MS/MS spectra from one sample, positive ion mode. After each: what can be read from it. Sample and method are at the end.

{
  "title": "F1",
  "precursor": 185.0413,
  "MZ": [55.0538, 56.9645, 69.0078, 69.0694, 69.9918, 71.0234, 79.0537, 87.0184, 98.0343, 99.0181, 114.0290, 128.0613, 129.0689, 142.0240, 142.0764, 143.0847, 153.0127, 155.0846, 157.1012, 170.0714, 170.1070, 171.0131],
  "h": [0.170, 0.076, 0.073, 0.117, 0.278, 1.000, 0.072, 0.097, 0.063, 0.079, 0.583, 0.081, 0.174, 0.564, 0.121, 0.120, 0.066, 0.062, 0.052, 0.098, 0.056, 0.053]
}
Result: Tentative composition C6H10NaO5+. This ion alone may not settle the call. Observed at 139 s.

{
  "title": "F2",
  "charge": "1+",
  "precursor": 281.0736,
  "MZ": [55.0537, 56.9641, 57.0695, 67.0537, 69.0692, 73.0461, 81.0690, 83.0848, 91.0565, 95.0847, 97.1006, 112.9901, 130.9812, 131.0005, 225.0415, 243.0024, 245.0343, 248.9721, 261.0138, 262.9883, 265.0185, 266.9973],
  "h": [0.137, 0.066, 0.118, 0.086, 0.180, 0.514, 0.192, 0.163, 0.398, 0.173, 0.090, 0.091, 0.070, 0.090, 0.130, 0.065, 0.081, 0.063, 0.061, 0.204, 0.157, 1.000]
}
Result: Reads as siloxane background ion. (p = 0.95). Observed at 139 s.

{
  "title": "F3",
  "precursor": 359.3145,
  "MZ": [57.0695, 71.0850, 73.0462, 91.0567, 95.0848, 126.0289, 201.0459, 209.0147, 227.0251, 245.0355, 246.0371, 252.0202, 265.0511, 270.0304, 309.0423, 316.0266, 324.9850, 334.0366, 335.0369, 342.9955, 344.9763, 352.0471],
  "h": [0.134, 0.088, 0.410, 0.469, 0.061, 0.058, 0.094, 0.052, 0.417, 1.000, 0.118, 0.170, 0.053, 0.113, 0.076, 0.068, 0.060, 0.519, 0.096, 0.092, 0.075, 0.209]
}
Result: Composition C21H43O4+; not identified further. Some main peaks are unassigned, so the spectrum may be mixed. Observed at 139 s.

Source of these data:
Sample origin: Homo sapiens
MS platform: Orbitrap Fusion Lumos
Study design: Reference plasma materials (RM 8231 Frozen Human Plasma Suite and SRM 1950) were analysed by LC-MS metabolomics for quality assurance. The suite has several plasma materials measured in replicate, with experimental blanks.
Material: plasma (NIST SRM 1950)
Method: C18 HSS T3, positive mode
Extract: cold ethanol protein precipitation
Project: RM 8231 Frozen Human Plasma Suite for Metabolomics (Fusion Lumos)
